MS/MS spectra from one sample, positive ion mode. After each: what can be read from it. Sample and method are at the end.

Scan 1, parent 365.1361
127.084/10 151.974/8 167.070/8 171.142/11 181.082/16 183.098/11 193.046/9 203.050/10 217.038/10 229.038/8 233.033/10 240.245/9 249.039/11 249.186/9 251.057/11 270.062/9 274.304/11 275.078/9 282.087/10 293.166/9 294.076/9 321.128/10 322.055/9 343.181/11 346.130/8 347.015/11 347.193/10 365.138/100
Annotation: The ion is C20H22NaO5+. Another ion of the same compound would help confirm this. Elutes at 51 s.

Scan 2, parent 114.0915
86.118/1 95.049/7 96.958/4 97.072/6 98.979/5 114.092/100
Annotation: Tentative composition C6H12NO+. Elutes at 53 s.

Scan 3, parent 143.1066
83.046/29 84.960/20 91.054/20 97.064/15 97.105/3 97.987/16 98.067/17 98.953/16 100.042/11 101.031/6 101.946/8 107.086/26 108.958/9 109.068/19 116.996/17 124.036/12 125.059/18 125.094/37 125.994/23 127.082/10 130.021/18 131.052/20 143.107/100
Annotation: The ion is C8H15O2+. Elutes at 54 s.

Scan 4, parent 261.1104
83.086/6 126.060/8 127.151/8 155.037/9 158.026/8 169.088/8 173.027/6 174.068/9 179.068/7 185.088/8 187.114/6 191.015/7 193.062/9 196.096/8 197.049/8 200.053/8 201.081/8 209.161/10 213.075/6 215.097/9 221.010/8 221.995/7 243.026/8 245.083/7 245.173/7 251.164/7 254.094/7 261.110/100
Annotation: Tentative composition C13H18NaO4+. Another ion of the same compound would help confirm this. Elutes at 55 s.

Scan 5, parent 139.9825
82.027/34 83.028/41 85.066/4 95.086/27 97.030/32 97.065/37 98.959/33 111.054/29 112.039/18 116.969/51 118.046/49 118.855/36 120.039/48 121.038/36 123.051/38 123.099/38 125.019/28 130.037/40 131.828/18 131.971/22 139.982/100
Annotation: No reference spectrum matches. Formula: undetermined. Elutes at 56 s.

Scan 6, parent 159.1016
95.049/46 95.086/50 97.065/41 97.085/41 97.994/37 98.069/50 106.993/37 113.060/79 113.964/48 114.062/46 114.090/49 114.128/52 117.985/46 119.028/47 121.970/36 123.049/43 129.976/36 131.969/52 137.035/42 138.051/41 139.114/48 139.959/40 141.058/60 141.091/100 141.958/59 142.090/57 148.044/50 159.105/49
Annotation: The ion is C8H15O3+. Some main peaks are unassigned, so the spectrum may be mixed. Elutes at 56 s.

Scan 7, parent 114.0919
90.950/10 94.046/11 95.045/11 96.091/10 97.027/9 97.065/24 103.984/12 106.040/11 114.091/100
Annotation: Tentative composition C6H12NO+. Elutes at 57 s.

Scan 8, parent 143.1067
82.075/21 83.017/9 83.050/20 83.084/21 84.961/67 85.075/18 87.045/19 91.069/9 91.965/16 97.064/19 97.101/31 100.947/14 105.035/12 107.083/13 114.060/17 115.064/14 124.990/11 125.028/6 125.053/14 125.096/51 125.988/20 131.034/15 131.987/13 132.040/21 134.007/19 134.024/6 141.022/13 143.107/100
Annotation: The ion is C8H15O2+. Elutes at 57 s.

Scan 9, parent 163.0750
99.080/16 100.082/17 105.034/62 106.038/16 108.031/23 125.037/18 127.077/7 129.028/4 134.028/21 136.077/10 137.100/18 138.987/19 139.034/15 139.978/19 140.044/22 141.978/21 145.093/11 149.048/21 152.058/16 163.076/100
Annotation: Tentative composition C10H11O2+. A better scan would help confirm this. Elutes at 57 s.

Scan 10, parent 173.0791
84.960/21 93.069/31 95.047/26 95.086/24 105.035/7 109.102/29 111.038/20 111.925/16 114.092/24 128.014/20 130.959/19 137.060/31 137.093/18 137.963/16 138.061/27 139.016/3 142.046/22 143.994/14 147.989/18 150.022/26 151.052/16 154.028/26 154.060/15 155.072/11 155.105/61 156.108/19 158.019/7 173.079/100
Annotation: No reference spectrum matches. Formula: undetermined. Small ions: 95.086 C7H11+. Elutes at 59 s.

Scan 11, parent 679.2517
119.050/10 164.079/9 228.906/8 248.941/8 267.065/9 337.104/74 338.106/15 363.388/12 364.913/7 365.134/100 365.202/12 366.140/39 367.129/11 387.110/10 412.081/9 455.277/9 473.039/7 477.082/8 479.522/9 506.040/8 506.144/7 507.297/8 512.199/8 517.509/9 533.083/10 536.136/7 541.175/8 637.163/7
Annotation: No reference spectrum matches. Formula: undetermined. Elutes at 59 s.

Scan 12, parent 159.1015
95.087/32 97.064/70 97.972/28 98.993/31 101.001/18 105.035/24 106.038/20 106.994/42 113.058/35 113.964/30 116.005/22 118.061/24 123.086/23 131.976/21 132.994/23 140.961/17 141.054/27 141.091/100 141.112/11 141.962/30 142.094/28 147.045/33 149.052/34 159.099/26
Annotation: Tentative composition C8H15O3+. Some main peaks are unassigned, so the spectrum may be mixed. Elutes at 61 s.

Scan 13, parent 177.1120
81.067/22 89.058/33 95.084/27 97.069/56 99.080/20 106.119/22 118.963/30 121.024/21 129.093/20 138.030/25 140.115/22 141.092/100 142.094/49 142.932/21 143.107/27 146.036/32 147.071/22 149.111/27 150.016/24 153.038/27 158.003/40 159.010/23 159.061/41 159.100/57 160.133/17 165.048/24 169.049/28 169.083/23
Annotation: Tentative composition C8H17O4+. Some main peaks are unassigned, so the spectrum may be mixed. Elutes at 63 s.

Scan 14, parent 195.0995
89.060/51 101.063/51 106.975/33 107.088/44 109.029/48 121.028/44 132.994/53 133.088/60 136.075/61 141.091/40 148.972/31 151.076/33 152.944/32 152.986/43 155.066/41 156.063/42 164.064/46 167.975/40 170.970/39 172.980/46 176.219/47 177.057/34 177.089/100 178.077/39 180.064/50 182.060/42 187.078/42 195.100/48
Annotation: Tentatively 2-[(6-amino-9H-purin-8-yl)amino]ethanol, Nc1ncnc2[nH]c(NCCO)nc12 (C7H10N6O, [M+H]+). Some main peaks are unassigned, so the spectrum may be mixed. Elutes at 64 s.

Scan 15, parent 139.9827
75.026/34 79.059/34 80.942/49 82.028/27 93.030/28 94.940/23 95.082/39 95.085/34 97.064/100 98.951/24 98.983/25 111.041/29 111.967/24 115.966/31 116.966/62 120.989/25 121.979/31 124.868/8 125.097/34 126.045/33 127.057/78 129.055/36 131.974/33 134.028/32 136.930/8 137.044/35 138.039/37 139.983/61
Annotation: Reads as inorganic or metal-containing ion. A better scan would help confirm this. Confidence 0.70. Elutes at 65 s.

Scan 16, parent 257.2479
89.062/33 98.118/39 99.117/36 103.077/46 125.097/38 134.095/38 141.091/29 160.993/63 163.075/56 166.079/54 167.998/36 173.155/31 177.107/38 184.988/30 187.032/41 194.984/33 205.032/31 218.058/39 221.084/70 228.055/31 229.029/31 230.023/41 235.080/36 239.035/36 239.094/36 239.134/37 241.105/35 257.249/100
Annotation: Tentative composition C16H33O2+. Some main peaks are unassigned, so the spectrum may be mixed. Elutes at 66 s.

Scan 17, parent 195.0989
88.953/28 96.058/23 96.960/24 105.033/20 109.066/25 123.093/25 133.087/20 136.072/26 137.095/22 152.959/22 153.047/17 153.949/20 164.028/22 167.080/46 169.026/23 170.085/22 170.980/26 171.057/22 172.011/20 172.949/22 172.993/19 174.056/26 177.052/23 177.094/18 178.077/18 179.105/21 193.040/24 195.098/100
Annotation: Tentative composition C9H16NaO3+. Another ion of the same compound would help confirm this. Some main peaks are unassigned, so the spectrum may be mixed. Elutes at 67 s.

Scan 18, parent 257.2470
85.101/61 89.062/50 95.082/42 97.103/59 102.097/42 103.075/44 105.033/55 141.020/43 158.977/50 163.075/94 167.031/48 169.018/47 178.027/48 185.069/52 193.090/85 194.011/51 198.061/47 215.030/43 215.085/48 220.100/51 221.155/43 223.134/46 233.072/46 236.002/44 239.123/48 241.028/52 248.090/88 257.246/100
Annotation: Tentative composition C16H33O2+. A better scan would help confirm this. Some main peaks are unassigned, so the spectrum may be mixed. Elutes at 67 s.

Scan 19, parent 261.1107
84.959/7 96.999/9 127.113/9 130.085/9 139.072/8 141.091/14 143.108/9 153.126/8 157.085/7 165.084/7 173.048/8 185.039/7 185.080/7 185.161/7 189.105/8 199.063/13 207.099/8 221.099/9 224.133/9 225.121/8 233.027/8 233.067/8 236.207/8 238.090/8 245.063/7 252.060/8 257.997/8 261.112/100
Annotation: Tentative composition C13H18NaO4+. Another ion of the same compound would help confirm this. Elutes at 68 s.

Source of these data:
Source: Homo sapiens
Acquired on: maXis (Bruker Daltonics maXis series)
Preparation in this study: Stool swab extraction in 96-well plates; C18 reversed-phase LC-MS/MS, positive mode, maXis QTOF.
Sample: material: human stool
Title: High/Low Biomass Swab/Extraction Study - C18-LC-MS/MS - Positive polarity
Keywords: HighBiomass, LowBiomass
Accession: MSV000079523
